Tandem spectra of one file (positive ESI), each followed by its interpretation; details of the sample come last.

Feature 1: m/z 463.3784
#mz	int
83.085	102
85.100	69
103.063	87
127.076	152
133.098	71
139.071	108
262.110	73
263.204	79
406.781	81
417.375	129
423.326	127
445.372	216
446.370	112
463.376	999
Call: Tentative composition C29H51O4+. RT = 8.5 min

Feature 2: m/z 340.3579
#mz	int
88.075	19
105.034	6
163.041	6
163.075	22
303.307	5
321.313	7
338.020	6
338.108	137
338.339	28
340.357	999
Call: Tentative composition C22H46NO+. RT = 8.5 min

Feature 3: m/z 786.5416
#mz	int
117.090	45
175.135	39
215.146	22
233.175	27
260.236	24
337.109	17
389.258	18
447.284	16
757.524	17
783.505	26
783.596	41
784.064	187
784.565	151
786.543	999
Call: Tentative composition C46H77NO7P+. This scan alone may not settle the call. RT = 8.5 min

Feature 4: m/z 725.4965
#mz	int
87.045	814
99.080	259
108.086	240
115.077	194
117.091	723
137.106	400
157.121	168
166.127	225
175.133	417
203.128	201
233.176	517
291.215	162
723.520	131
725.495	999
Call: Small ions: 117.091 C6H13O2+, 87.045 C4H7O2+. RT = 8.6 min

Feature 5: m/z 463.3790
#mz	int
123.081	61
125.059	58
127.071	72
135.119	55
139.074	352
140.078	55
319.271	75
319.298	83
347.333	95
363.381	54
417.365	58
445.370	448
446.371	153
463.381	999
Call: Small ions: 123.081 C8H11O+. RT = 8.5 min

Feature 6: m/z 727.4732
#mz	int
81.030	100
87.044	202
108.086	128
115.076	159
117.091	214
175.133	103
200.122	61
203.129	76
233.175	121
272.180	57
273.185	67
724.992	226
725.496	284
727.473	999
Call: Small ions: 115.076 C6H11O2+, 87.044 C4H7O2+. RT = 8.6 min

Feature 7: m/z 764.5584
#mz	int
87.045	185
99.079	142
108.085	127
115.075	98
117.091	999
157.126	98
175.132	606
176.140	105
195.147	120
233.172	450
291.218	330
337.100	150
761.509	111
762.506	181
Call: Tentative composition C44H79NO7P+. This scan alone may not settle the call. RT = 8.6 min

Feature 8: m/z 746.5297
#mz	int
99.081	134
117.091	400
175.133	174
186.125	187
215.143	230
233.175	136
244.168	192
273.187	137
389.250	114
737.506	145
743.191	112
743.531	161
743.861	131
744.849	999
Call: Small ions: 99.081 C6H11O+. RT = 8.4 min

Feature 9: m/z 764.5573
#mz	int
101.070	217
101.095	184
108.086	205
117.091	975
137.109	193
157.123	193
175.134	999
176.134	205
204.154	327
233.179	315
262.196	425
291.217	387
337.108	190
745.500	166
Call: Tentative composition C44H79NO7P+. This scan alone may not settle the call. RT = 8.6 min

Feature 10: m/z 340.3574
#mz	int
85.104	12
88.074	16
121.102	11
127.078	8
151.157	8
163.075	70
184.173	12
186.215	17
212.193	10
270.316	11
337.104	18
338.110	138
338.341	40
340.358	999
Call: Tentative composition C22H46NO+. RT = 8.6 min

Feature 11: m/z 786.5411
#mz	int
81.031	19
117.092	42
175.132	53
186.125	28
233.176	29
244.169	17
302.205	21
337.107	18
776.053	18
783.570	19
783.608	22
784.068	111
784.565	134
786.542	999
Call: Tentative composition C46H77NO7P+. This scan alone may not settle the call. RT = 8.5 min

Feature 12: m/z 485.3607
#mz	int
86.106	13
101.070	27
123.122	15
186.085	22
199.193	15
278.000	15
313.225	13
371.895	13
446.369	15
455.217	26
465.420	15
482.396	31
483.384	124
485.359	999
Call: Tentative composition C29H50NaO4+. This ion alone may not settle the call. RT = 8.5 min

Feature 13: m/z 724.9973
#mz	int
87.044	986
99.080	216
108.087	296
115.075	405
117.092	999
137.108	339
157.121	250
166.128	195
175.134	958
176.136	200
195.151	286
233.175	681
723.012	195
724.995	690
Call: Small ions: 117.092 C6H13O2+, 115.075 C6H11O2+, 87.044 C4H7O2+. RT = 8.6 min

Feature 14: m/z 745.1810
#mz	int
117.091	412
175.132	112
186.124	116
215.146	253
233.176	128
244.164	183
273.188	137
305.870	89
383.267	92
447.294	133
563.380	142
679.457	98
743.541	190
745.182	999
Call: Not annotated. RT = 8.4 min

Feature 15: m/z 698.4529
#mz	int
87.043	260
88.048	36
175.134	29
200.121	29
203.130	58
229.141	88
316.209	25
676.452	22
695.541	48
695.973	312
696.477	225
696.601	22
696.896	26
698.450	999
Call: Small ions: 87.043 C4H7O2+. RT = 8.4 min

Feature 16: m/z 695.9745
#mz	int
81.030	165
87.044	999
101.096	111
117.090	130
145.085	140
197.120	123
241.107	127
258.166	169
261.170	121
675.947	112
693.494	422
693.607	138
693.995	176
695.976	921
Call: Small ions: 87.044 C4H7O2+. RT = 8.5 min

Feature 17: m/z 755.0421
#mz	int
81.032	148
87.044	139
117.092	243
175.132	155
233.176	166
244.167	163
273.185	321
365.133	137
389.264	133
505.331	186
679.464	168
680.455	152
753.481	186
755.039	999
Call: Small ions: 117.092 C6H13O2+, 87.044 C4H7O2+. RT = 8.4 min

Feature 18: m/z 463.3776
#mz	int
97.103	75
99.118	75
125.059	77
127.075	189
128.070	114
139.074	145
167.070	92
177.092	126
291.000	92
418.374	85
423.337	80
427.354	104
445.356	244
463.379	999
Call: Tentative composition C29H51O4+. This scan alone may not settle the call. RT = 8.5 min

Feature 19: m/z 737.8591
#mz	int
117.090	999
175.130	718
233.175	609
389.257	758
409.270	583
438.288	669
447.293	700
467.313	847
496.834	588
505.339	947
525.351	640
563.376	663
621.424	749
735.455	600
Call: Not annotated. RT = 8.6 min

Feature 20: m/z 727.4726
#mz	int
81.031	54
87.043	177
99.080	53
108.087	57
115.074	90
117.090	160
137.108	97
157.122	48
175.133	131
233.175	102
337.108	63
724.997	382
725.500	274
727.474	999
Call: Small ions: 157.122 C9H17O2+, 137.108 C8H13N2+, 87.043 C4H7O2+. RT = 8.6 min

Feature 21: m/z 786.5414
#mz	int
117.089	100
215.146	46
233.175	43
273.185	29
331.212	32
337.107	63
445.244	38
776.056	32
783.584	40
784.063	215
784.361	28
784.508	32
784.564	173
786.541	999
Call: Tentative composition C46H77NO7P+. This scan alone may not settle the call. RT = 8.5 min

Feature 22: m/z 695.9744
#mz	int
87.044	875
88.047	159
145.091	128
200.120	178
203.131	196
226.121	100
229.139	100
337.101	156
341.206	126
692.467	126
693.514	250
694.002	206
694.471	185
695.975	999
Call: Small ions: 87.044 C4H7O2+. RT = 8.4 min

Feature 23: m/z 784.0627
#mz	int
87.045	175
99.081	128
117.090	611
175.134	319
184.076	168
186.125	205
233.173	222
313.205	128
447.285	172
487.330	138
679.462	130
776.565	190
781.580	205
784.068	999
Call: Small ions: 99.081 C6H11O+, 87.045 C4H7O2+. RT = 8.5 min

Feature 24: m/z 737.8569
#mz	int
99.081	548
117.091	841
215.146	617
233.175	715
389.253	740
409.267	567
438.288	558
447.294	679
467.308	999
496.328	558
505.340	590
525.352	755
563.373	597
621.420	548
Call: Small ions: 117.091 C6H13O2+, 99.081 C6H11O+. RT = 8.6 min

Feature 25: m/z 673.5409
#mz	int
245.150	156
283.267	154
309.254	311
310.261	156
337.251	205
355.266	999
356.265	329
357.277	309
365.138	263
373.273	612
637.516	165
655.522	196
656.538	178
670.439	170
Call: The ion is C42H73O6+. This scan alone may not settle the call. RT = 8.6 min

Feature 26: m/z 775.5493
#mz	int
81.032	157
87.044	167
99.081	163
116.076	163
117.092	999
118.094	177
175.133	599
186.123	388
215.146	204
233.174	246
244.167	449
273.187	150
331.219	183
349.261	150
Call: Small ions: 117.092 C6H13O2+, 99.081 C6H11O+, 87.044 C4H7O2+. RT = 8.5 min

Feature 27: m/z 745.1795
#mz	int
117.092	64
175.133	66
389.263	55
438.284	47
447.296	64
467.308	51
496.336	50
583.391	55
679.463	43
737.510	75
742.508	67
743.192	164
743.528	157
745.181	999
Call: No confident match or formula. RT = 8.6 min

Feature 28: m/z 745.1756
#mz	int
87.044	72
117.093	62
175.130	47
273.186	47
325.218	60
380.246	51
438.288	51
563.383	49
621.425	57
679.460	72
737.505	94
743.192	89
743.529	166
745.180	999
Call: Small ions: 87.044 C4H7O2+. RT = 8.7 min

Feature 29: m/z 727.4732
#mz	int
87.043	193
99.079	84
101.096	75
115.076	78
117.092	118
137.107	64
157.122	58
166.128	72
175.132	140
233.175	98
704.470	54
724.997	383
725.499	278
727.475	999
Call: Small ions: 137.107 C8H13N2+, 117.092 C6H13O2+, 87.043 C4H7O2+. RT = 8.6 min

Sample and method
Organism: Homo sapiens
Mass spectrometer: maXis
Preparation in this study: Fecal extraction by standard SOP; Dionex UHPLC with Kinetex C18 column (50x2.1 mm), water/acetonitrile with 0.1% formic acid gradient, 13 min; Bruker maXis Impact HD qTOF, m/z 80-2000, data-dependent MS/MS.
Sample metadata: material: feces
Data set: Danone fermentation study
Accession: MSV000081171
